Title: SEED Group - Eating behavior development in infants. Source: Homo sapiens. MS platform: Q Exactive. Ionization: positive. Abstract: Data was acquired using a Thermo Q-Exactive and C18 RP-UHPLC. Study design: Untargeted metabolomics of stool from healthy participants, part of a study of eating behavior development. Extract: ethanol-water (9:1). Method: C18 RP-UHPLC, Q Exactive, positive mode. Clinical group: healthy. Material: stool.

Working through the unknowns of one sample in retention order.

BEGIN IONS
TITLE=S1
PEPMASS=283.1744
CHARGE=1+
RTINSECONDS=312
57.0704 463 C4H9+
67.0546 84 C5H7+
69.0703 139 C5H9+
71.0858 362 C5H11+
81.0701 157 C6H9+
83.0857 99 C6H11+
85.1013 210 C6H13+
89.0598 999 C4H9O2+
93.0700 144 C7H9+
95.0856 190 C7H11+
97.1014 80 C7H13+
98.9754 85
107.0856 134 C8H11+
109.1012 119 C8H13+
116.9858 75
121.1012 132 C9H13+
133.0860 357
134.9966 71
135.1170 88 C10H15+
145.1012 97 C11H13+
158.9279 239
163.1481 76
176.9385 464
177.0074 74
194.9492 137
240.9003 106
243.1334 79
263.9167 73
END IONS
Likely Hexaethylene glycol, OCCOCCOCCOCCOCCOCCO or a close isomer (C12H26O7, [M+H]+).
Candidates for C12H26O7 [M+H]+, with the chance of each: Hexaethylene glycol, OCCOCCOCCOCCOCCOCCO (0.46) | not listed (0.54)

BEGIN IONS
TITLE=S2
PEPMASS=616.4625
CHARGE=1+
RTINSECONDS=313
57.0340 63 C3H5O+
59.0496 999 C3H7O+
89.0598 24
115.0754 42 C6H11O2+
117.0910 351 C6H13O2+
171.1381 32
175.1329 128 C9H19O3+
233.1748 41 C12H25O4+
447.3471 24
END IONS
[M+NH4]+ of C30H62O11, probably PPG (10), CC(O)COC(C)COC(C)COC(C)COC(C)COC(C)COC(C)COC(C)COC(C)COC(C)CO. Likely class: Organooxygen compounds.
Candidates for C30H62O11 [M+NH4]+, with the chance of each: PPG (10), CC(O)COC(C)COC(C)COC(C)COC(C)COC(C)COC(C)COC(C)COC(C)COC(C)CO (0.81) | CC(O)COC(C)COC(C)COC(C)COC(C)COCC(C)OCC(C)OCC(C)OCC(C)OCC(C)O (0.06) | not listed (0.13)

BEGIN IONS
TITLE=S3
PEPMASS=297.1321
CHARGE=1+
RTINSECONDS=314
69.0338 24
81.0337 24
83.0493 21
105.0699 22
107.0855 25
133.0648 999 C9H9O+
134.0681 42
215.1195 58
224.1247 189
233.1300 38
245.1394 38
254.1448 52
END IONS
C15H21O6+; most likely C15H20O6 as [M+H]+. No structure assigned. This scan alone may not settle the call.

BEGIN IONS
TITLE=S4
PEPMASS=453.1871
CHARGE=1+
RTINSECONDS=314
57.0704 50 C4H9+
81.0700 21
89.0598 90
95.0855 41 C7H11+
133.0860 43
171.1381 999 C10H19O2+
241.1798 110 C14H25O3+
242.1831 26
319.1142 20
406.1552 65
407.1516 34
413.2668 135
453.1888 823 C24H30NaO7+ (precursor)
END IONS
Best ion formula, uncertain: C24H30NaO7+. This ion alone may not settle the call.

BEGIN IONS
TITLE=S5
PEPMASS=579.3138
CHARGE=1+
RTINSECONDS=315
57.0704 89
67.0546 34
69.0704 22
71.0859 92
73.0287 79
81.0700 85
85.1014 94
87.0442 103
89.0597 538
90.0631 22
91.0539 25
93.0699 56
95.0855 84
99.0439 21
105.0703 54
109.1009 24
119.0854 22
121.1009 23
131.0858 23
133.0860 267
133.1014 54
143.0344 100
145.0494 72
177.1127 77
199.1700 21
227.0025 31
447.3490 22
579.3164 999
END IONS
Tentative formulas, best first: C31H47O10+ (score 0.21, explains 100%). Low-mass fragments fit 105.0703 C8H9+, 95.0855 C7H11+, 93.0699 C7H9+, 89.0597 C4H9O2+, 87.0442 C4H7O2+, 85.1014 C6H13+, 81.0700 C6H9+, 73.0287 C3H5O2+, 71.0859 C5H11+, 67.0546 C5H7+, 57.0704 C4H9+. Possible markers: 89.0597 (polyethylene glycol unit).

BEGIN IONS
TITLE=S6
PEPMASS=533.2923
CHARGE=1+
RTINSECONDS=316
57.0704 8 C4H9+
67.0546 6 C5H7+
71.0858 9 C5H11+
81.0701 10 C6H9+
85.1013 8 C6H13+
89.0597 30 C4H9O2+
95.0856 7 C7H11+
131.0856 7 C10H11+
133.0857 10
143.0339 17 C6H7O4+
143.0860 6 C11H11+
145.0498 11 C6H9O4+
159.1172 14 C12H15+
171.1382 9 C10H19O2+
199.1689 9 C12H23O2+
217.1581 9 C15H21O+
225.0073 14
231.0843 14 C8H16NaO6+
275.1097 17 C10H20NaO7+
305.1559 8 C12H26NaO7+
319.1360 6 C12H24NaO8+
349.1824 7 C14H30NaO8+
363.1631 58
389.1786 8 C16H30NaO9+
407.1892 36
475.2876 101
476.2940 10
533.2933 999 C24H46NaO11+ (precursor)
END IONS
C24H46NaO11+; most likely C24H46O11 as [M+Na]+. No structure assigned.
Candidates for C24H46O11 [M+Na]+, with the chance of each: CCCCCCCC(=O)OCCOCCOCCOCCOCCOCCOCCOCC(=O)O (0.44) | CCCCC(CC)C(=O)OCCOCCOCCOCCOCCOCCOCCOCC(=O)O (0.11) | not listed (0.45)

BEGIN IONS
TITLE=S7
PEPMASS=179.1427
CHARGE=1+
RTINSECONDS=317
55.0547 114 C4H7+
56.9653 549
57.0340 127 C3H5O+
67.0546 76 C5H7+
69.0703 77 C5H9+
71.0495 109 C4H7O+
79.0544 62 C6H7+
81.0701 200 C6H9+
93.0699 314 C7H9+
95.0856 327 C7H11+
97.9914 245
105.0701 55 C8H9+
107.0857 123 C8H11+
109.0650 74 C7H9O+
109.1013 175 C8H13+
116.0020 192
119.0857 83 C9H11+
121.1012 139 C9H13+
123.0805 191 C8H11O+
133.1012 56
135.1169 87 C10H15+
137.0961 151 C9H13O+
137.1325 162 C10H17+
151.1490 47 C11H19+
156.9743 70
161.1326 136 C12H17+
174.9850 999
179.1431 827 C12H19O+ (precursor)
END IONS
Ion formula C12H19O+; adduct and structure open.

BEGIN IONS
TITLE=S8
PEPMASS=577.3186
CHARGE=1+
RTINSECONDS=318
57.0704 57 C4H9+
71.0858 62 C5H11+
73.0651 19 C4H9O+
85.1013 65 C6H13+
87.0441 16 C4H7O2+
89.0597 203 C4H9O2+
99.0441 24 C5H7O2+
133.0860 80
143.0340 148 C6H7O4+
144.0375 16
145.0495 109 C6H9O4+
145.1012 13 C11H13+
177.1129 19 C8H17O4+
195.1229 22 C8H19O5+
199.1690 13 C12H23O2+
206.9960 24
225.0065 115
226.0103 16
229.1590 14 C16H21O+
229.2168 23 C14H29O2+
231.0843 15 C8H16NaO6+
239.1487 25 C10H23O6+
275.1102 31 C10H20NaO7+
319.1367 18 C12H24NaO8+
407.1888 44 C16H32NaO10+
451.2156 18
519.3142 87
577.3198 999 C26H50NaO12+ (precursor)
END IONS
C26H50NaO12+; most likely C26H50O12 as [M+Na]+. No structure assigned.
Candidates for C26H50O12 [M+Na]+, with the chance of each: CCCCCCCC(=O)OCCOCCOCCOCCOCCOCCOCCOCCOCC(=O)O (0.33) | CCCCC(CC)C(=O)OCCOCCOCCOCCOCCOCCOCCOCCOCC(=O)O (0.19) | not listed (0.48)

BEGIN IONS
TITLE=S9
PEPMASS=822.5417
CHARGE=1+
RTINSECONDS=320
57.0703 36
87.0441 32
89.0597 216 C4H9O2+ (piece *CCOCCO)
133.0860 120
171.1380 999 C10H19O2+ (piece *CCOC(=O)CCCCCCC)
172.1413 39
177.1120 29
215.1642 21
END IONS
[M+NH4]+ of C38H76O17, probably CCCCCCCC(=O)OCCOCCOCCOCCOCCOCCOCCOCCOCCOCCOCCOCCOCCOCCOCCO. Likely class: Fatty Acyls.
Candidates for C38H76O17 [M+NH4]+, with the chance of each: CCCCCCCC(=O)OCCOCCOCCOCCOCCOCCOCCOCCOCCOCCOCCOCCOCCOCCOCCO (0.73) | CCCCC(CC)C(=O)OCCOCCOCCOCCOCCOCCOCCOCCOCCOCCOCCOCCOCCOCCOCCO (0.04) | not listed (0.23)

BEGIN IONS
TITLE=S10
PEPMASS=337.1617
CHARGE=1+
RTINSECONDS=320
79.0544 35 C6H7+
83.0106 16
93.0699 147 C7H9+
95.0859 13
107.0856 102 C8H11+
109.1013 15
135.1169 209 C10H15+
136.1199 13
153.1275 71 C10H17O+
171.1380 14
217.1201 114 C12H18NaO2+
277.1407 639 C14H22NaO4+
278.1438 46
337.1620 999 C16H26NaO6+ (precursor)
END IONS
C16H26NaO6+; most likely C16H26O6 as [M+Na]+. No structure assigned.
Candidates for C16H26O6 [M+Na]+, with the chance of each: CC(=O)OCC(C)C1CC(OC(C)=O)C(C)C1COC(C)=O (0.24) | CC(=O)OCC1(C)CCCC(OC(C)=O)C1(C)COC(C)=O (0.11) | CC(=O)OC1CC(C)(C(C)C)CC(OC(C)=O)C1OC(C)=O (0.08) | CC(=O)OCC(OC(C)=O)C(C)(C)C(C=C(C)C)OC(C)=O (0.08) | not listed (0.49)

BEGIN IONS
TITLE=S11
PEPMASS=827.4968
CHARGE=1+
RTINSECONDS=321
57.0704 68 C4H9+
67.0545 89 C5H7+
72.0678 58
73.0287 102 C3H5O2+
79.0542 138 C6H7+
81.0702 234 C6H9+
83.0494 72 C5H7O+
87.0442 446 C4H7O2+
89.0598 999 C4H9O2+
91.0543 92 C7H7+
93.0701 125 C7H9+
105.0702 76 C8H9+
107.0860 106 C8H11+
109.1007 64 C8H13+
117.0705 59 C9H9+
119.0858 66 C9H11+
131.0856 65 C10H11+
133.0862 453
133.1008 71
145.1005 84 C11H13+
171.1377 94 C10H19O2+
173.1327 69 C13H17+
278.7223 65
287.2572 59 C17H35O3+
350.8161 66
447.3471 82
542.3149 72
827.4944 863 C38H76NaO17+ (precursor)
END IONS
[M+Na]+ of C38H76O17; best candidate, uncertain: CCCCCCCC(=O)OCCOCCOCCOCCOCCOCCOCCOCCOCCOCCOCCOCCOCCOCCOCCO. Likely class: Fatty Acyls. This ion alone may not settle the call.

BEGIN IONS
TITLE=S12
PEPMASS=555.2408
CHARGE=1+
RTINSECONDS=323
57.0703 30
67.0546 146 C5H7+
69.0702 58 C5H9+
79.0544 126 C6H7+
81.0701 115 C6H9+
89.0598 64 C4H9O2+
91.0543 134 C7H7+
93.0700 126 C7H9+
95.0856 111 C7H11+
105.0700 115 C8H9+
107.0856 112 C8H11+
117.0699 350 C9H9+
119.0856 122 C9H11+
131.0856 469 C10H11+
133.0861 27
133.1013 30
145.1013 347 C11H13+
171.1381 141 C10H19O2+
173.1326 999 C13H17+
174.1360 71
191.1429 30
233.1533 26
315.1564 56 C17H24NaO4+
375.1770 101 C19H28NaO6+
435.1978 156 C21H32NaO8+
495.2191 342 C23H36NaO10+
496.2235 32
555.2405 473 C25H40NaO12+ (precursor)
END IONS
C25H40NaO12+; most likely C25H40O12 as [M+Na]+. No structure assigned. This ion alone may not settle the call.

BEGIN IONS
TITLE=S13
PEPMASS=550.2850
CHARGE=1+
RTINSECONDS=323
67.0546 74 C5H7+
69.0702 27
79.0544 63 C6H7+
81.0700 43 C6H9+
91.0542 58 C7H7+
93.0699 53 C7H9+
95.0855 56 C7H11+
105.0699 54 C8H9+
107.0856 49 C8H11+
117.0699 196 C9H9+
119.0855 59 C9H11+
131.0856 276 C10H11+
145.1012 223 C11H13+
173.1326 999 C13H17+
174.1359 58
233.1537 92 C15H21O2+
END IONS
C25H44NO12+; most likely C25H40O12 as [M+NH4]+. No structure assigned.

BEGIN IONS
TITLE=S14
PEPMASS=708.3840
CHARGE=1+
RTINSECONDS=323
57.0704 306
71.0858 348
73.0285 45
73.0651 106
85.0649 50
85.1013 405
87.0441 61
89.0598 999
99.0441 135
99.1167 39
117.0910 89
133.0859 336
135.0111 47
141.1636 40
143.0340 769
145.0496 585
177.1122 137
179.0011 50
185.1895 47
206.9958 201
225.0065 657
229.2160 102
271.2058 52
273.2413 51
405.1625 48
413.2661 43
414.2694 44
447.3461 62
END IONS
Low-mass fragments fit 89.0598 C4H9O2+, 87.0441 C4H7O2+, 85.1013 C6H13+, 73.0651 C4H9O+, 71.0858 C5H11+, 57.0704 C4H9+. Possible markers: 89.0598 (polyethylene glycol unit).

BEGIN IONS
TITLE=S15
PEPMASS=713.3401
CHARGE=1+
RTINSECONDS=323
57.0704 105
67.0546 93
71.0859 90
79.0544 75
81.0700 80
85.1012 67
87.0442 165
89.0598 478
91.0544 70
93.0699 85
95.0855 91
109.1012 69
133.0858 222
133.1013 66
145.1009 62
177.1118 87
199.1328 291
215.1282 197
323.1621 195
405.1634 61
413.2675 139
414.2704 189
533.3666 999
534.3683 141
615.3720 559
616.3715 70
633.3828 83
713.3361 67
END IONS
Low-mass fragments fit 145.1009 C11H13+, 109.1012 C8H13+, 95.0855 C7H11+, 93.0699 C7H9+, 91.0544 C7H7+, 89.0598 C4H9O2+, 87.0442 C4H7O2+, 85.1012 C6H13+, 81.0700 C6H9+, 79.0544 C6H7+, 71.0859 C5H11+, 67.0546 C5H7+, 57.0704 C4H9+. Possible markers: 89.0598 (polyethylene glycol unit).

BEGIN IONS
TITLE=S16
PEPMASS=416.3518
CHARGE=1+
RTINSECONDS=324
56.9652 22
57.0704 49 C4H9+
71.0859 45 C5H11+
81.0701 23 C6H9+
85.1012 31 C6H13+
89.0598 129
95.0856 29 C7H11+
109.1011 21 C8H13+
119.0856 131 C9H11+
120.0891 43
121.1011 20 C9H13+
126.1280 24 C8H16N+
133.0859 55
133.1008 22
145.1010 22 C11H13+
147.1166 28 C11H15+
159.1168 26 C12H15+
161.1325 85 C12H17+
175.1480 20 C13H19+
185.0269 28
199.0418 23
255.2104 63 C19H27+
273.2215 63 C19H29O+
371.1757 26
389.1849 140
398.3428 87 C27H44NO+
412.2011 149
416.3528 999 C27H46NO2+ (precursor)
END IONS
Ion formula C27H46NO2+; adduct and structure open. Likely class: Steroids and steroid derivatives.

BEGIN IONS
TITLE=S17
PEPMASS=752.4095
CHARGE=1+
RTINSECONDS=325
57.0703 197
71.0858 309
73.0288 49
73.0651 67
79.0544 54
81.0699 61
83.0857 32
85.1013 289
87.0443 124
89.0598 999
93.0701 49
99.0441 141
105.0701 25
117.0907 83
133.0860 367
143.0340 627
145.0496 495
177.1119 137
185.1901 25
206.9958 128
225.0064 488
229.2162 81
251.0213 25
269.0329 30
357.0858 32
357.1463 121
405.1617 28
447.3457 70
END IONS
Low-mass fragments fit 89.0598 C4H9O2+, 87.0443 C4H7O2+, 85.1013 C6H13+, 81.0699 C6H9+, 79.0544 C6H7+, 73.0651 C4H9O+, 71.0858 C5H11+, 57.0703 C4H9+. Possible markers: 89.0598 (polyethylene glycol unit).

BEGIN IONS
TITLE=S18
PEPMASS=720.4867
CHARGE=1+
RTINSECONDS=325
87.0443 44 C4H7O2+
89.0598 143 C4H9O2+
107.0858 48 C8H11+
133.0861 59
145.1013 183 C11H13+
149.1322 84 C11H17+
215.1797 47 C16H23+
232.9798 53
250.9893 74
309.2571 747 C23H33+
310.2604 79
319.2426 50 C24H31+
337.2522 197 C24H33O+
351.1278 45 C14H23O10+
355.2634 623 C24H35O2+
356.2664 65
369.1409 50 C14H25O11+
373.2740 883 C24H37O3+
374.2777 112
387.1513 423 C14H27O12+
391.2847 731 C24H39O4+
392.2894 71
405.1621 999 C17H27NO10+•
423.1744 131 C17H29NO11+•
447.1866 50
583.3501 83
601.3608 135
699.3346 43
END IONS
Best ion formula, uncertain: C37H70NO12+. The call may need more than this one scan.

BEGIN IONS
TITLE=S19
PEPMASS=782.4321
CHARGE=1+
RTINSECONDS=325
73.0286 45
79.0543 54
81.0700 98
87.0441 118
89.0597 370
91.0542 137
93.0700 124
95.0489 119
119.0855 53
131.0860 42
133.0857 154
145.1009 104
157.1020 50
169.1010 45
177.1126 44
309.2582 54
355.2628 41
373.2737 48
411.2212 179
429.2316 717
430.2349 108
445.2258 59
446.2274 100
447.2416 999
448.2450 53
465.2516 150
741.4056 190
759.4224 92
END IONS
Low-mass fragments fit 157.1020 C12H13+, 145.1009 C11H13+, 119.0855 C9H11+, 93.0700 C7H9+, 91.0542 C7H7+, 89.0597 C4H9O2+, 87.0441 C4H7O2+, 81.0700 C6H9+, 79.0543 C6H7+. Possible markers: 89.0597 (polyethylene glycol unit).
